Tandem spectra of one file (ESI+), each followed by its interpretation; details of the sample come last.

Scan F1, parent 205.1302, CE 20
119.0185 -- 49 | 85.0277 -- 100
Tentative composition C7H17N4O3+. A better scan would help confirm this. Confidence 0.70. RT = 610 s.
Fragment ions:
m/z 85.0277 C4H5O2+

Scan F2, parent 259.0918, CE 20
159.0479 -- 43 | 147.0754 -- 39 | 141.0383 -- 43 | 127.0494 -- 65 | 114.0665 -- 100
Tentative composition C10H15N2O6+. A better scan would help confirm this. Confidence 0.87. RT = 611 s.
Fragment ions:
m/z 127.0494 C5H7N2O2+
m/z 141.0383 C3H9O6+
m/z 147.0754 C5H11N2O3+
Ranked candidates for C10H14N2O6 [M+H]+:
0.08 Imidazoleacetic acid riboside, O=C(O)Cc1cn(C2OC(CO)C(O)C2O)cn1
0.04 5-methyl-1-(3,4,5-trihydroxyoxan-2-yl)pyrimidine-2,4-dione, Cc1cn(C2OCC(O)C(O)C2O)c(=O)[nH]c1=O
0.03 5-Methyluridine, Cc1cn(C2OC(CO)C(O)C2O)c(=O)[nH]c1=O
0.03 Cc1cn(C2OC(CO)C(CO)O2)c(=O)[nH]c1=O
0.82 other

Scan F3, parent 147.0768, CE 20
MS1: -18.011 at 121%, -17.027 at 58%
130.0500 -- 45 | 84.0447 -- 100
C5H11N2O3+; most likely C5H10N2O3 as [M+H]+. No structure assigned. Confidence 0.86. RT = 601 s.
Fragment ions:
m/z 84.0447 C4H6NO+ (loss of CH5NO2)
m/z 130.0500 C5H8NO3+ (loss of NH3)
Ranked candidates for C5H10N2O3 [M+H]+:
0.44 Glutamine, NC(=O)CCC(N)C(=O)O
0.56 other

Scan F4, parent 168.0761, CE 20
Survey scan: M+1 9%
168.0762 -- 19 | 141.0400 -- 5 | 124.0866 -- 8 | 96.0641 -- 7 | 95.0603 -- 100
Likely Spinacine, O=C(O)C1Cc2[nH]cnc2CN1 (C7H9N3O2, [M+H]+). Class: Carboxylic acids and derivatives. Confidence 0.85. RT = 600 s.
Fragment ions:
m/z 95.0603 C5H7N2+ (loss of C2H3NO2)
m/z 124.0866 C6H10N3+ (loss of CO2)
m/z 168.0762 C7H10N3O2+ (precursor)
Ranked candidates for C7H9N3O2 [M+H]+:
0.85 Spinacine, O=C(O)C1Cc2[nH]cnc2CN1
0.15 other

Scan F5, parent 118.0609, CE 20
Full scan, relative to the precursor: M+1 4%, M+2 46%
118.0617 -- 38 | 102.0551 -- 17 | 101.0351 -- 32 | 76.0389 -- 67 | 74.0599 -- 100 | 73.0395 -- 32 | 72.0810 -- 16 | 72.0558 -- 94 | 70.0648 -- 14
C3H8N3O2+; most likely C3H7N3O2 as [M+H]+. No structure assigned. Class: Carboxylic acids and derivatives. Confidence 1.00. RT = 615 s.
Fragment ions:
m/z 73.0395 C2H5N2O+ (loss of CH3NO)
m/z 76.0389 C2H6NO2+ (loss of CH2N2)
m/z 101.0351 C3H5N2O2+ (loss of NH3)
m/z 118.0617 C3H8N3O2+ (precursor)

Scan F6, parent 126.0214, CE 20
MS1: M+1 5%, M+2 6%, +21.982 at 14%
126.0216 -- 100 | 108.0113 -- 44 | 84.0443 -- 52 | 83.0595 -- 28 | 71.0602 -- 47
Composition C2H8NO3S+; not identified further. A better scan would help confirm this. RT = 620 s

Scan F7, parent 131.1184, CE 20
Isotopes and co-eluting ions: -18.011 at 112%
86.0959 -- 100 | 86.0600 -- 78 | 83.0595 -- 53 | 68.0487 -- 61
C6H15N2O+; most likely C6H14N2O as [M+H]+. No structure assigned. Confidence 0.79. RT = 602 s.
Fragment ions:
m/z 68.0487 C4H6N+ (loss of C2H9NO)
m/z 83.0595 C4H7N2+ (loss of C2H8O)
m/z 86.0600 C4H8NO+ (loss of C2H7N)
m/z 86.0959 C5H12N+ (loss of CH3NO)

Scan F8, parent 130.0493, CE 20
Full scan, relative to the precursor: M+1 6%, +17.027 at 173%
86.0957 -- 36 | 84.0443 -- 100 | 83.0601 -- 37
Composition C5H8NO3+; not identified further. Confidence 0.95. RT = 604 s.
Fragment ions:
m/z 84.0443 C4H6NO+ (loss of CH2O2)
Ranked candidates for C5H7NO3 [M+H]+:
0.27 Pyroglutamic acid, O=C1CCC(C(=O)O)N1
0.73 other

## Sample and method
Source: Homo sapiens
MS platform: Bruker Impact II QqTOF
Method: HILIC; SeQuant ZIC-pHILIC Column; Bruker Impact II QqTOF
Material: serum
Clinical group: compensated NAFLD-related cirrhosis
This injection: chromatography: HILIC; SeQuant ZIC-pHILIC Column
Data set: Cirrhosis-related metabolomics study
